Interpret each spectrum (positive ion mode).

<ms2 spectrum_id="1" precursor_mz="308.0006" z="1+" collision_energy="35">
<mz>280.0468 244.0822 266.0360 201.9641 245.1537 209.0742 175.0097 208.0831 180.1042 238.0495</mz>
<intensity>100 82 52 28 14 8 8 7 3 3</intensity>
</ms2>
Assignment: Likely inorganic or metal-containing ion. A better scan would help confirm this. RT = 57.0 min

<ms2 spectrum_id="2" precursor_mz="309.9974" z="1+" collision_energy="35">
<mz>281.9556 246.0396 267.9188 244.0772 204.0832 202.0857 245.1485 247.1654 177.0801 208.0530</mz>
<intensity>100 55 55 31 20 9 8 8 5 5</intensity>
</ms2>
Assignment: Likely inorganic or metal-containing ion. A better scan would help confirm this. RT = 57.0 min

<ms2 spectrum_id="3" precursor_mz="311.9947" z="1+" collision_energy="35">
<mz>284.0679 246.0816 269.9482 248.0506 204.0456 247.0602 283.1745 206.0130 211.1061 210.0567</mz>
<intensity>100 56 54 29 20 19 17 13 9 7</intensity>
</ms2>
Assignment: Likely inorganic or metal-containing ion. A better scan would help confirm this. RT = 57.0 min

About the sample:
Study organism: Brassica oleracea var. capitata
Acquired on: LTQ-FT (Thermo Fisher Scientific)
Run details: cultivar: Teruyoshi; organism: Brassica oleracea var. capitata; tissue: leaf
Title: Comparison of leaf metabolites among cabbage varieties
